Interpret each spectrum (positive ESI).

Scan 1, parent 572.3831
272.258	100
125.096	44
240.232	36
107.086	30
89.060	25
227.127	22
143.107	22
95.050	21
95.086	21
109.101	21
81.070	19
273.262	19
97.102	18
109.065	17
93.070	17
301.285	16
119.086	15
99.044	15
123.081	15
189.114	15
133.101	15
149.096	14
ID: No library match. Formula: undetermined. By mass alone: 149.096 C10H13O+, 143.107 C8H15O2+, 133.101 C10H13+, 119.086 C9H11+, 109.101 C8H13+, 109.065 C7H9O+, 107.086 C8H11+, 99.044 C5H7O2+, 97.102 C7H13+, 95.086 C7H11+, 95.050 C6H7O+, 93.070 C7H9+, 89.060 C4H9O2+, 81.070 C6H9+. Elutes at 4.6 min.

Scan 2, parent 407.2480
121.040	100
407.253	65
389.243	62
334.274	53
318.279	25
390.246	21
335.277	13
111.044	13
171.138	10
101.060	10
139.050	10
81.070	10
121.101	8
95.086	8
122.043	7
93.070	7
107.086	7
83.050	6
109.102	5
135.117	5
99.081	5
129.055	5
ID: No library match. Formula: undetermined. By mass alone: 171.138 C10H19O2+, 139.050 C6H7N2O2+, 135.117 C10H15+, 121.101 C9H13+, 111.044 C6H7O2+, 109.102 C8H13+, 107.086 C8H11+, 101.060 C5H9O2+, 95.086 C7H11+, 93.070 C7H9+, 83.050 C5H7O+, 81.070 C6H9+. Elutes at 4.6 min.

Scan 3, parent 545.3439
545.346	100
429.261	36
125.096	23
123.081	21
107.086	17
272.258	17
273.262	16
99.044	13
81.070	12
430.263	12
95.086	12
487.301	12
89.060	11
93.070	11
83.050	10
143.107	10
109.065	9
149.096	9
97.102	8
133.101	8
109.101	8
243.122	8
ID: Ion C30H50NaO7+, likely [M+Na]+ of C30H50O7; structure open. Elutes at 4.6 min.
Candidates for C30H50O7 [M+Na]+, with the chance of each: 0.11 CC(C)(O)C1CCC(C)(C2CCC(C)(C3CCC(C4(C)CCC5(OC(C)(C)C6CCC5(C)O6)O4)O3)O2)O1; 0.89 something else
Peak formulas, by exact mass: m/z 545.346 precursor; m/z 487.301 C27H44NaO6+; m/z 429.261 C24H38NaO5+; m/z 243.122 C12H19O5+; m/z 149.096 C10H13O+; m/z 143.107 C8H15O2+; m/z 133.101 C10H13+; m/z 109.101 C8H13+; m/z 109.065 C7H9O+; m/z 107.086 C8H11+; m/z 99.044 C5H7O2+; m/z 97.102 C7H13+; m/z 95.086 C7H11+; m/z 93.070 C7H9+; m/z 83.050 C5H7O+; m/z 81.070 C6H9+

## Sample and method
Source given for the study: environmental samples
MS platform: Q-Exactive
Preparation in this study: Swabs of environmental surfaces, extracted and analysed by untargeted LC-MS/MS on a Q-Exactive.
Setting: human habitat
Material: environmental swab
Study: MS Human Habitat Group 2
Keywords: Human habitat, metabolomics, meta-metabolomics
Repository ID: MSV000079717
